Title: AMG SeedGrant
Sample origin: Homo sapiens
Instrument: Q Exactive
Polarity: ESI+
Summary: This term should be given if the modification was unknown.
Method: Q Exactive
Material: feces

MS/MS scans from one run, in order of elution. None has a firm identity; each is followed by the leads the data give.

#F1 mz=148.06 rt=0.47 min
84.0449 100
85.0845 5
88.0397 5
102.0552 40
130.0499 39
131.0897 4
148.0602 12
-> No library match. No formula scored well. Small ions: 130.0499 C5H8NO3+, 102.0552 C4H8NO2+, 88.0397 C3H6NO2+, 84.0449 C4H6NO+. Often a marker: 84.0449 (glutamate or glutamine fragment); isomers are possible.

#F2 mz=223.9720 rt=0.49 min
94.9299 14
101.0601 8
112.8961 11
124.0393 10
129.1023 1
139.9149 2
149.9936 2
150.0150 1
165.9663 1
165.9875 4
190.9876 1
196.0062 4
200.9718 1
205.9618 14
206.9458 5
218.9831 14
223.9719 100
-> Likely inorganic or metal-containing ion.

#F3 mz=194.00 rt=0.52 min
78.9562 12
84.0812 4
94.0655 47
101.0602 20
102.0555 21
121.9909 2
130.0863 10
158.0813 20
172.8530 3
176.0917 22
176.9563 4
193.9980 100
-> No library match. No formula scored well.

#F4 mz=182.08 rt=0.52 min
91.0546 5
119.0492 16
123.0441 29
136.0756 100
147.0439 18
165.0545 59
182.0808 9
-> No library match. No formula scored well. Small ions: 136.0756 C8H10NO+, 123.0441 C7H7O2+, 91.0546 C7H7+. Often a marker: 136.0756 (tyrosine immonium); isomers are possible.

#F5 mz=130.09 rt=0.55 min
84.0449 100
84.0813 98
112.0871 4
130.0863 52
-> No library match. No formula scored well.

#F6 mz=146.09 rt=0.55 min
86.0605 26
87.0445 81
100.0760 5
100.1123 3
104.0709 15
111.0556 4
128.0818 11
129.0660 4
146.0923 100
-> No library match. No formula scored well.

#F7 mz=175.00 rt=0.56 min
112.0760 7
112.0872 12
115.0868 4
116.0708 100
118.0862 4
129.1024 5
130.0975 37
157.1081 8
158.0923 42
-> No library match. No formula scored well.

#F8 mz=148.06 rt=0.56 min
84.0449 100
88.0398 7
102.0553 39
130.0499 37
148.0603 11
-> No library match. No formula scored well. Small ions: 130.0499 C5H8NO3+, 102.0553 C4H8NO2+, 88.0398 C3H6NO2+, 84.0449 C4H6NO+. Often a marker: 84.0449 (glutamate or glutamine fragment); isomers are possible.
